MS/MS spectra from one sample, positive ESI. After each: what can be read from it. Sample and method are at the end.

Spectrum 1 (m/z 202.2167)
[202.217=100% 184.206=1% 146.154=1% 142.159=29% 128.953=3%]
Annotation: Likely formula C12H27NO ([M+H]+, ion C12H28NO+). Observed at 1068 s.
Peak assignments: 202.217 C12H28NO+ precursor | 184.206 C12H26N+ | 146.154 C8H20NO+ | 142.159 C9H20N+

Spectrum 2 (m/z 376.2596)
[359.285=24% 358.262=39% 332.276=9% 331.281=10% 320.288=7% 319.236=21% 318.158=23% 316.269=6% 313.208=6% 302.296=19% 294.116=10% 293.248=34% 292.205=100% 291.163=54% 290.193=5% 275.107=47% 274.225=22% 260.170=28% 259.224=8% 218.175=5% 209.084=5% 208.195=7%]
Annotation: Tentative composition C21H34N3O3+. This scan alone may not settle the call. Observed at 960 s.

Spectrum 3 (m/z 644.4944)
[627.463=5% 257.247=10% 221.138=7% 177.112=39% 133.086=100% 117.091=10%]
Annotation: [M+NH4]+ of C32H66O11; a weak lead is CCCCCCCCCCCCOCCOCCOCCOCCOCCOCCOCCOCCOCCOCCO or something close to it. Observed at 1092 s.
Possible structures for C32H66O11 [M+NH4]+ (probability): 0.55 CCCCCCCCCCCCOCCOCCOCCOCCOCCOCCOCCOCCOCCOCCO | 0.45 none of these
Peak assignments: 257.247 C16H33O2+ | 221.138 C10H21O5+ | 177.112 C8H17O4+ | 133.086 C6H13O3+ | 117.091 C6H13O2+

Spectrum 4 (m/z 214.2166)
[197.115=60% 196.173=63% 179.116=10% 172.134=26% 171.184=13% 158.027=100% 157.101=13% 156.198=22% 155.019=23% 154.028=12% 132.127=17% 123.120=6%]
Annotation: No annotation. Observed at 1076 s.

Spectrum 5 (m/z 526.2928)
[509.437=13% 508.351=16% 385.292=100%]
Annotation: Tentative composition C27H45NO7P+. This scan alone may not settle the call. Observed at 996 s.

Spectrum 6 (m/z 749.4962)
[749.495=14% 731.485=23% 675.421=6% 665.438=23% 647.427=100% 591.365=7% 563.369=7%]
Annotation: Losses from the precursor: H2O to 731.485. Formula candidates: C39H74O11P+ 0.61; C44H70NaO8+ 0.23; C41H69N2O10+ 0.13. The first would be C39H73O11P as [M+H]+. Under C39H74O11P+: fragment formulas: 731.485 C39H72O10P+, 675.421 C35H64O10P+, 665.438 C34H66O10P+, 647.427 C34H64O9P+, 591.365 C30H56O9P+, 563.369 C29H56O8P+. Observed at 994 s.

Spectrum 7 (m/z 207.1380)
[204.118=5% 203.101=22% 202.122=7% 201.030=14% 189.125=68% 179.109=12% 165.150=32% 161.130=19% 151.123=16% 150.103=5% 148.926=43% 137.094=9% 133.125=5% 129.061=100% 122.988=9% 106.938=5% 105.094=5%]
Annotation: Tentative composition C13H19O2+. The call may need more than this one scan. Much of the strong signal is not assigned to this ion. Observed at 953 s.

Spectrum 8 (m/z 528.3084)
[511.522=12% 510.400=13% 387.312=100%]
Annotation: Likely the lipid LPE 22:5 (C27H46NO7P, [M+H]+). This scan alone may not settle the call. Observed at 1080 s.
Peak assignments: 387.312 C25H41NO2+•

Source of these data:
Sample origin: Homo sapiens
Mass spectrometer: LTQ Orbitrap Velos
Preparation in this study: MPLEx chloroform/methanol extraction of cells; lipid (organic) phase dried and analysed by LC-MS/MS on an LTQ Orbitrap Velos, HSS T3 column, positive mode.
Treatment: icMERS-CoV infection
Material: primary lung fibroblasts
Time: 0 h
Method: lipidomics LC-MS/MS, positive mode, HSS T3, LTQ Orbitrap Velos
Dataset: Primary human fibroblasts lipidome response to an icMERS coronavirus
